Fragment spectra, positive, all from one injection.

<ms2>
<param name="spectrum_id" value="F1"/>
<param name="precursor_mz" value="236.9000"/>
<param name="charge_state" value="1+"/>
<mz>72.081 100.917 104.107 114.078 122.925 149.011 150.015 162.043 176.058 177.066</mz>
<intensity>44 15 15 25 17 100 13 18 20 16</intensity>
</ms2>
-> Unassigned. Retention time: 0.2 min.

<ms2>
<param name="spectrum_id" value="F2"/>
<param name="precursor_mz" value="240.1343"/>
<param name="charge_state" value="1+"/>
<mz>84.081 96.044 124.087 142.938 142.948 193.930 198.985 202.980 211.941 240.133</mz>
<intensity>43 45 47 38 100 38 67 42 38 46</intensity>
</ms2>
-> Tentative composition C11H18N3O3+. Much of the strong signal is not assigned to this ion. Retention time: 0.3 min.

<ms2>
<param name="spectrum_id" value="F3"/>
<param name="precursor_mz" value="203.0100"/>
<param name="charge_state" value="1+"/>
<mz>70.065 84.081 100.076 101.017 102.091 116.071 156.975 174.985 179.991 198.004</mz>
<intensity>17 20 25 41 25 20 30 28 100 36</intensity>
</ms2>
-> No confident match or formula. Retention time: 0.3 min.

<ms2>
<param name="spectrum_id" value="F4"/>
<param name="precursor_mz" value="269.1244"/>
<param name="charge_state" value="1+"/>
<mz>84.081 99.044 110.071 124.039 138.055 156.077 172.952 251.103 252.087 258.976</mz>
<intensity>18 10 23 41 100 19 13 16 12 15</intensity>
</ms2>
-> Tentative composition C11H17N4O4+. (p = 0.71). Retention time: 0.3 min.
Peak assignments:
- m/z 84.081 C5H10N+
- m/z 99.044 C5H7O2+
- m/z 110.071 C5H8N3+
- m/z 124.039 C6H6NO2+
- m/z 138.055 C7H8NO2+
- m/z 156.077 C6H10N3O2+

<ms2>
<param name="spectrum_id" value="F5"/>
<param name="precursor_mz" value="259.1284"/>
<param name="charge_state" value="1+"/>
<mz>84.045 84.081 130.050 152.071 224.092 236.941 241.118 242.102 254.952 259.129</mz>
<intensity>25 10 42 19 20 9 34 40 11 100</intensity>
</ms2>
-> C11H19N2O5+; most likely C11H18N2O5 as [M+H]+. No structure assigned. (p = 0.82). Retention time: 0.3 min.
Peak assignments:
- m/z 84.045 C4H6NO+
- m/z 84.081 C5H10N+
- m/z 130.050 C5H8NO3+
- m/z 152.071 C8H10NO2+
- m/z 224.092 C11H14NO4+ (H2O + NH3 lost)
- m/z 241.118 C11H17N2O4+ (H2O lost)
- m/z 242.102 C11H16NO5+ (NH3 lost)
- m/z 259.129 precursor

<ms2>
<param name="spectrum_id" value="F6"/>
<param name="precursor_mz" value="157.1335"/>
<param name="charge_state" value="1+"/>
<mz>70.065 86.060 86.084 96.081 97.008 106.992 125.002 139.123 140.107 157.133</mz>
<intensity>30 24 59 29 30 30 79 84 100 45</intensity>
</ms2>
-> C8H17N2O+; most likely C8H16N2O as [M+H]+. No structure assigned. (p = 0.80). Retention time: 0.4 min.
Peak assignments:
- m/z 70.065 C4H8N+ (C4H9NO lost)
- m/z 86.060 C4H8NO+ (C4H9N lost)
- m/z 96.081 C6H10N+ (C2H7NO lost)
- m/z 139.123 C8H15N2+ (H2O lost)
- m/z 140.107 C8H14NO+ (NH3 lost)
- m/z 157.133 precursor

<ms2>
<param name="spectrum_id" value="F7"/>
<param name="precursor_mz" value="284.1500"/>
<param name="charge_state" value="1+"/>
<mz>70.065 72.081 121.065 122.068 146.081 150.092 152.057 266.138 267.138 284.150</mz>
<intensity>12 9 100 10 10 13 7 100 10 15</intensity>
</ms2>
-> C14H22NO5+; most likely C14H21NO5 as [M+H]+. No structure assigned. (p = 0.87). Retention time: 0.4 min.
Peak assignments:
- m/z 70.065 C4H8N+
- m/z 72.081 C4H10N+
- m/z 121.065 C8H9O+
- m/z 146.081 C6H12NO3+
- m/z 150.092 C9H12NO+
- m/z 266.138 C14H20NO4+ (H2O lost)
- m/z 284.150 precursor

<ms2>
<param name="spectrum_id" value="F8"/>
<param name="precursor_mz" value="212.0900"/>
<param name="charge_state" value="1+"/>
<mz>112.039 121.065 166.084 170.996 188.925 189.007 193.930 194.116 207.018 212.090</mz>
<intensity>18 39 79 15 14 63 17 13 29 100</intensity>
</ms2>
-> Losses from the precursor: CH2O2 to 166.084. Small ions: 121.065 C8H9O+, 112.039 C5H6NO2+. Retention time: 0.4 min.

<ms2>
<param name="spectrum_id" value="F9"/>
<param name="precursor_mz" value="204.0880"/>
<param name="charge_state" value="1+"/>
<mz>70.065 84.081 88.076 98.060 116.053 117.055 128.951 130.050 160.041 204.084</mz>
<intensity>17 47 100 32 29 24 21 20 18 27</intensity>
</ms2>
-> C8H14NO5+; most likely C8H13NO5 as [M+H]+. No structure assigned. (p = 0.75). Retention time: 0.4 min.
Peak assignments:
- m/z 70.065 C4H8N+
- m/z 84.081 C5H10N+
- m/z 88.076 C4H10NO+
- m/z 98.060 C5H8NO+
- m/z 117.055 C5H9O3+ (C3H5NO2 lost)
- m/z 130.050 C5H8NO3+ (C3H6O2 lost)
- m/z 204.084 precursor

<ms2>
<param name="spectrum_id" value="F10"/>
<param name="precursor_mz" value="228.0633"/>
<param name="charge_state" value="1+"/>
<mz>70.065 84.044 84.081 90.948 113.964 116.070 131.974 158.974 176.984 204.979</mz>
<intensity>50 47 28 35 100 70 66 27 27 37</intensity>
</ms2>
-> Tentative composition C8H15KNO4+. Another ion of the same compound would help confirm this. Retention time: 0.5 min.

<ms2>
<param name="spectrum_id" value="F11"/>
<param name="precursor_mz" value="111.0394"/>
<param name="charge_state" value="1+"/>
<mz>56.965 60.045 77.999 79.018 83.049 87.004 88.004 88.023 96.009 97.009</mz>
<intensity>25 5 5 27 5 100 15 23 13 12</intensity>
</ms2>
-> Unassigned. Retention time: 0.5 min.

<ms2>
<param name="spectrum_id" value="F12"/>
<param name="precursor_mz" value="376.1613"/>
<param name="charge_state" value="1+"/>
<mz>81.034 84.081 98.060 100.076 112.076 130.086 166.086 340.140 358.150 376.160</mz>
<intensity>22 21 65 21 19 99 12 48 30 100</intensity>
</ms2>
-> Tentative composition C16H26NO9+. (p = 0.84). Retention time: 0.5 min.
Peak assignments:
- m/z 81.034 C5H5O+
- m/z 84.081 C5H10N+
- m/z 98.060 C5H8NO+
- m/z 100.076 C5H10NO+
- m/z 112.076 C6H10NO+
- m/z 130.086 C6H12NO2+
- m/z 166.086 C9H12NO2+
- m/z 358.150 C16H24NO8+ (H2O lost)
- m/z 376.160 precursor

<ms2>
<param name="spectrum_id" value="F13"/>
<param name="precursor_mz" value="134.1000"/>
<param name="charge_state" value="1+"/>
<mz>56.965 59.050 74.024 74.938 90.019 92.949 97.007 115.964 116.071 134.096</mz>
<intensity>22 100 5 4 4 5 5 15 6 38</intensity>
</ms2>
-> Not annotated. Retention time: 0.6 min.

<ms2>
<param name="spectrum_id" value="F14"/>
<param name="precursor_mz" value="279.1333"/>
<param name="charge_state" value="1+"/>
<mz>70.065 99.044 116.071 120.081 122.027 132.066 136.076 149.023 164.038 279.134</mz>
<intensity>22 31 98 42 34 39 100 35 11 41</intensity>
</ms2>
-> [M+H]+ of C14H18N2O4; a weak lead is tyrosyl-proline, NC(Cc1ccc(O)cc1)C(=O)N1CCCC1C(=O)O or something close to it. (p = 0.68). Retention time: 0.6 min.
Peak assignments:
- m/z 70.065 C4H8N+
- m/z 99.044 C5H7O2+
- m/z 116.071 C5H10NO2+
- m/z 120.081 C8H10N+
- m/z 132.066 C5H10NO3+
- m/z 136.076 C8H10NO+
- m/z 149.023 C8H5O3+
- m/z 279.134 precursor
Candidates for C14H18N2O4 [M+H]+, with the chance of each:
- tyrosyl-proline, NC(Cc1ccc(O)cc1)C(=O)N1CCCC1C(=O)O, p=31%
- NC(Cc1ccccc1)C(=O)N1CC(O)CC1C(=O)O, p=12%
- something else, p=57%

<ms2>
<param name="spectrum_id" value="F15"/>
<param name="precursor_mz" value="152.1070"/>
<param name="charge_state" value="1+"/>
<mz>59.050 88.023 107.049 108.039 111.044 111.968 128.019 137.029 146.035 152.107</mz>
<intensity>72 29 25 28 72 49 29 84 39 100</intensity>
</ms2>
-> Tentative composition C9H14NO+. Much of the strong signal is not assigned to this ion. Retention time: 0.6 min.

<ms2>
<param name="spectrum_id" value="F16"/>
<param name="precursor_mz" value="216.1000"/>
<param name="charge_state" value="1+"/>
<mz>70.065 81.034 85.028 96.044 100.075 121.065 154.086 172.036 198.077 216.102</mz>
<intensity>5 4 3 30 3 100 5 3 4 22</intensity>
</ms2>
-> Small ions: 121.065 C8H9O+, 96.044 C5H6NO+. Retention time: 0.7 min.

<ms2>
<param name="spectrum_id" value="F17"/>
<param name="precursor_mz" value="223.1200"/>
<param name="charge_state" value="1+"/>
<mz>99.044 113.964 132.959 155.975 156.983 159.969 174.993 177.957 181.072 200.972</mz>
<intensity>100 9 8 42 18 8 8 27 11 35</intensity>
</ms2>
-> Unknown. Retention time: 0.7 min.

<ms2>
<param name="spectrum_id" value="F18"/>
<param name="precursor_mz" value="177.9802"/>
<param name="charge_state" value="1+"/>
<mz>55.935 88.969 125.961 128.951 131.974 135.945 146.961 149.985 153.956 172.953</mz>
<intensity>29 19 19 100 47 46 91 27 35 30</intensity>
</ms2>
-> Likely inorganic or metal-containing ion. (p = 0.80). Retention time: 0.8 min.

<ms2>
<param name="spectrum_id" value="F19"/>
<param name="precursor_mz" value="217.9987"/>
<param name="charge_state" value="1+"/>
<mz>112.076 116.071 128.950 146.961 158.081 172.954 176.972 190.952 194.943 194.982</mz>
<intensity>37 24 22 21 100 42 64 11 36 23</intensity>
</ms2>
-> Likely inorganic or metal-containing ion. A better scan would help confirm this. (p = 0.78). Retention time: 0.9 min.

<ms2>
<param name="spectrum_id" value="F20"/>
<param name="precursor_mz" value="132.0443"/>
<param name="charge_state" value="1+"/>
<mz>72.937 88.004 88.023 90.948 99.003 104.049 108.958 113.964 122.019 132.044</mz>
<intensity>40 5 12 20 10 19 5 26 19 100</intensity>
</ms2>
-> Tentative composition C8H6NO+. This spectrum alone may not be enough to confirm it. Retention time: 1.0 min.

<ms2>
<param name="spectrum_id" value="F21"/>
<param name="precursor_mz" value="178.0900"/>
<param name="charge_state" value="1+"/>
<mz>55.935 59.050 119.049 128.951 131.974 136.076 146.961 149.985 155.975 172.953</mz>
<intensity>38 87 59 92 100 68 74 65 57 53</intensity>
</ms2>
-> Small ions: 59.050 C3H7O+. Retention time: 1.0 min.

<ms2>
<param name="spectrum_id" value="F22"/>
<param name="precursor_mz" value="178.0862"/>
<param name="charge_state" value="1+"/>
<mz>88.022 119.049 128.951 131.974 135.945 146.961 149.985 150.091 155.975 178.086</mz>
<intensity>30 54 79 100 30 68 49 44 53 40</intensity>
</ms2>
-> Tentative composition C10H12NO2+. This spectrum alone may not be enough to confirm it. Much of the strong signal is not assigned to this ion. Retention time: 1.8 min.

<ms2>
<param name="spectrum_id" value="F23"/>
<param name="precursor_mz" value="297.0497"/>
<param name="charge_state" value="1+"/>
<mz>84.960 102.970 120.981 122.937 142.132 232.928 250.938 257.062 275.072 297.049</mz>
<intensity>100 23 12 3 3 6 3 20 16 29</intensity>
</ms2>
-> Likely inorganic or metal-containing ion. (p = 0.80). Retention time: 1.9 min.

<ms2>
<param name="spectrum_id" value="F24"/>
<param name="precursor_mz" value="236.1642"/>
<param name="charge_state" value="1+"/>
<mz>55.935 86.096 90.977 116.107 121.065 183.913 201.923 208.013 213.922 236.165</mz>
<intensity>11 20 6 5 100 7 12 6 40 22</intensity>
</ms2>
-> [M+H]+ of C14H21NO2; a weak lead is N-hexanoyltyramine, CCCCCC(=O)NCCc1ccc(O)cc1 or something close to it. (p = 0.55). Retention time: 2.1 min.
Peak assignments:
- m/z 86.096 C5H12N+
- m/z 116.107 C6H14NO+
- m/z 121.065 C8H9O+
- m/z 236.165 precursor
Candidates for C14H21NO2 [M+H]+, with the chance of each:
- N-hexanoyltyramine, CCCCCC(=O)NCCc1ccc(O)cc1, p=28%
- N-[2-(4-hydroxyphenyl)ethyl]-3-methylpentanamide, CCC(C)CC(=O)NCCc1ccc(O)cc1, p=14%
- something else, p=58%

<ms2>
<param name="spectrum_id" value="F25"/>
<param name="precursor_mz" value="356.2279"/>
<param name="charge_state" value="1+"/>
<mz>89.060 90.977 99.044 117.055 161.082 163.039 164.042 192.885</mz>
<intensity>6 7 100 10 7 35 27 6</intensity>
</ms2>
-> C15H34NO8+; most likely C15H30O8 as [M+NH4]+. No structure assigned. A better scan would help confirm this. (p = 0.72). Retention time: 2.2 min.
Peak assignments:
- m/z 89.060 C4H9O2+
- m/z 99.044 C5H7O2+
- m/z 117.055 C5H9O3+
- m/z 161.082 C7H13O4+
- m/z 163.039 C9H7O3+

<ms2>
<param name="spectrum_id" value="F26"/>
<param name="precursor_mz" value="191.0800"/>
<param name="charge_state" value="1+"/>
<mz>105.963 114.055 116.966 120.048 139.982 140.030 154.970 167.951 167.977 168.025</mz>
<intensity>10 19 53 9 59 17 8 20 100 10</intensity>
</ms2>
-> Likely inorganic or metal-containing ion. (p = 0.80). Retention time: 2.4 min.

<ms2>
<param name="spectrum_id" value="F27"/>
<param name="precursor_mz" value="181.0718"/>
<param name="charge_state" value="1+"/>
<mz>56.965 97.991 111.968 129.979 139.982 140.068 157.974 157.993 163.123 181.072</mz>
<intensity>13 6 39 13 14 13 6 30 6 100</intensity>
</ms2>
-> Tentative composition C7H9N4O2+. Retention time: 2.5 min.

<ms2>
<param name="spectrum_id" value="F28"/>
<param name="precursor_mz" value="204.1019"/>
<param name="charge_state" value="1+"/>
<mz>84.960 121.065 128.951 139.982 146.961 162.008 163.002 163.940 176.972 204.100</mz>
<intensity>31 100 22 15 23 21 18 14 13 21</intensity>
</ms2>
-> Tentative composition C12H14NO2+. Much of the strong signal is not assigned to this ion. Retention time: 2.6 min.

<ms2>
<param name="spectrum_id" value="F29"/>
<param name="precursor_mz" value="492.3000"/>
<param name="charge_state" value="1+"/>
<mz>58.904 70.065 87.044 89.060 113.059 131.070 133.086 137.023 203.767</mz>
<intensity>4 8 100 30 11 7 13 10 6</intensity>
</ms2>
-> [M+NH4]+ of C20H42O12; a weak lead is OCCOCCOCCOCCOCCOOCCOCCOCCOCCOCCO or something close to it. Class: Organooxygen compounds. (p = 0.52). Retention time: 2.6 min.
Peak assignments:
- m/z 87.044 C4H7O2+
- m/z 89.060 C4H9O2+
- m/z 113.059 C6H9O2+
- m/z 131.070 C6H11O3+
- m/z 133.086 C6H13O3+
- m/z 137.023 C7H5O3+
Candidates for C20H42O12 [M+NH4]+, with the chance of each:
- OCCOCCOCCOCCOCCOOCCOCCOCCOCCOCCO, p=19%
- something else, p=81%

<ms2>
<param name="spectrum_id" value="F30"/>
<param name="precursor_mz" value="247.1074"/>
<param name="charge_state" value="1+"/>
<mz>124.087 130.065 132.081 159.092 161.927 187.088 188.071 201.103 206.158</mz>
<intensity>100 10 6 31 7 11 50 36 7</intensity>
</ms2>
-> Composition C13H15N2O3+; not identified further. Another ion of the same compound would help confirm this. (p = 0.94). Retention time: 2.9 min.
Peak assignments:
- m/z 130.065 C9H8N+
- m/z 132.081 C9H10N+
- m/z 159.092 C10H11N2+ (C3H4O3 lost)
- m/z 188.071 C11H10NO2+ (C2H5NO lost)
- m/z 201.103 C12H13N2O+ (CH2O2 lost)

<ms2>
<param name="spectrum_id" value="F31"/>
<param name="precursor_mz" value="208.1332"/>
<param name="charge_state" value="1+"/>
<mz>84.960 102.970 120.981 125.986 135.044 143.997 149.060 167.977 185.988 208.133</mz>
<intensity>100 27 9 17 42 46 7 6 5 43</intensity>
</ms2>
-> Tentative composition C12H18NO2+. Much of the strong signal is not assigned to this ion. Retention time: 3.1 min.

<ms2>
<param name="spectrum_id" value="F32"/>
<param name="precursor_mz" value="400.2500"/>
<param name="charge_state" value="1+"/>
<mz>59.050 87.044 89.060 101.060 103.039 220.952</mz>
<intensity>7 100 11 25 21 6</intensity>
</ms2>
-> Small ions: 103.039 C4H7O3+, 101.060 C5H9O2+, 89.060 C4H9O2+, 87.044 C4H7O2+, 59.050 C3H7O+. Retention time: 3.1 min.

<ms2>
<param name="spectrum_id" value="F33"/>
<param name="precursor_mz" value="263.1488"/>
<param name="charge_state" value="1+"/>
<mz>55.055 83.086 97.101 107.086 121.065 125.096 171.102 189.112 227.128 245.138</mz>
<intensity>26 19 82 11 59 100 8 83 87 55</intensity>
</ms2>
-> Probably MG 9:1;O2, C12H22O6, as [M+H]+. (p = 0.75). Retention time: 3.1 min.
Peak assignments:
- m/z 55.055 C4H7+
- m/z 83.086 C6H11+
- m/z 97.101 C7H13+
- m/z 107.086 C8H11+
- m/z 121.065 C8H9O+
- m/z 125.096 C8H13O+
- m/z 171.102 C9H15O3+ (C3H8O3 lost)
- m/z 189.112 C9H17O4+ (C3H6O2 lost)
- m/z 227.128 C12H19O4+ (2 H2O lost)
- m/z 245.138 C12H21O5+ (H2O lost)

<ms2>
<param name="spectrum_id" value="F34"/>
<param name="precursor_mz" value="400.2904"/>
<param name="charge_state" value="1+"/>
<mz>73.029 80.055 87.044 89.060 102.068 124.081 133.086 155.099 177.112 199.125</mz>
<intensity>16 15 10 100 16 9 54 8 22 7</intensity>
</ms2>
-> Tentative composition C18H42NO8+. (p = 0.51). Retention time: 3.3 min.
Peak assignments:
- m/z 73.029 C3H5O2+
- m/z 87.044 C4H7O2+
- m/z 89.060 C4H9O2+
- m/z 133.086 C6H13O3+
- m/z 177.112 C8H17O4+

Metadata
Species: Homo sapiens
Acquired on: Q Exactive
Study design: Human samples (likely saliva cortisol series) collected at several times of day and profiled by untargeted LC-MS as part of a SEED project. The design supports comparing collection time points within the same subject.
Preparation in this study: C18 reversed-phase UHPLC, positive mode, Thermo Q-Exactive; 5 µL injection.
Sample metadata: time: waking; method: C18 reversed-phase, positive mode, Q Exactive
Study: SEED - - part 1 Jan 2018
Keywords: SEED, Human
Repository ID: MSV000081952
